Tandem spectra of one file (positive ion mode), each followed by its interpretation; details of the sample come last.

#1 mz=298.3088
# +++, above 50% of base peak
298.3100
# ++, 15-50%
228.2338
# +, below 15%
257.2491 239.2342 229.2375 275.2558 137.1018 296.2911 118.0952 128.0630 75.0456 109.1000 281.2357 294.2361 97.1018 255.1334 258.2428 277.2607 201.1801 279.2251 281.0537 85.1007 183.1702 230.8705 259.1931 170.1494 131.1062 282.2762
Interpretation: Best ion formula, uncertain: C19H40NO+. Retention 10.3 min.

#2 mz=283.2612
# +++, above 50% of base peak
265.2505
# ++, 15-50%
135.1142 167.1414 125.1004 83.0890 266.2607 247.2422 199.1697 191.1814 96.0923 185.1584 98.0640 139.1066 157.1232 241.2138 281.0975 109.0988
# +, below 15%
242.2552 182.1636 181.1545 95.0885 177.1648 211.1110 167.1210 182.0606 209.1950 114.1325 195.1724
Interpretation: A weak lead: FA 18:1, C18H34O2, [M+H]+. Retention 10.5 min.

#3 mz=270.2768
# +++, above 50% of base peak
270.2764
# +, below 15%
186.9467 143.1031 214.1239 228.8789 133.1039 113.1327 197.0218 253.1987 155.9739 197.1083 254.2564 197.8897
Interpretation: Best ion formula, uncertain: C17H36NO+. A better scan would help confirm this. Retention 11.0 min.

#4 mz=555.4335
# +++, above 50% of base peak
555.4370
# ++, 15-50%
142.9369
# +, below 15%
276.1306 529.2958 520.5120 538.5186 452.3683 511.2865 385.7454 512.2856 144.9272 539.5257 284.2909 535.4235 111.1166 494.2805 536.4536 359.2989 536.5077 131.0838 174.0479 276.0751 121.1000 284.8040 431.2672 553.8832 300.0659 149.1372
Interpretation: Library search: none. No confident formula. Mass differences fit HF to 535.4235. Small ions: 111.1166 C8H15+. Retention 13.1 min.

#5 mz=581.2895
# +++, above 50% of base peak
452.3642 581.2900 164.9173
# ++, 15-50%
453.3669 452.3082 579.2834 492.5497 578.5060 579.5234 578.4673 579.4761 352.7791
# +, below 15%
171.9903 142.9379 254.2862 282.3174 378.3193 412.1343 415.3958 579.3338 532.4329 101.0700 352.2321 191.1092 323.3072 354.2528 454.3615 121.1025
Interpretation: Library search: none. No confident formula. Small ions: 121.1025 C9H13+, 101.0700 C4H9N2O+. Retention 13.6 min.

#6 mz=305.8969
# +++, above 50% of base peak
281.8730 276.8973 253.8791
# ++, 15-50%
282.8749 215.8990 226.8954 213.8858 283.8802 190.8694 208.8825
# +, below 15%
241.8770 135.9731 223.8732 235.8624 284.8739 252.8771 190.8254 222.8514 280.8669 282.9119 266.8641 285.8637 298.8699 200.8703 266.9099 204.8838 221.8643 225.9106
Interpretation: Likely inorganic or metal-containing ion. A better scan would help confirm this. Retention 14.9 min.

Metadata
Organism or sample type: Mus musculus
Acquired on: maXis
Preparation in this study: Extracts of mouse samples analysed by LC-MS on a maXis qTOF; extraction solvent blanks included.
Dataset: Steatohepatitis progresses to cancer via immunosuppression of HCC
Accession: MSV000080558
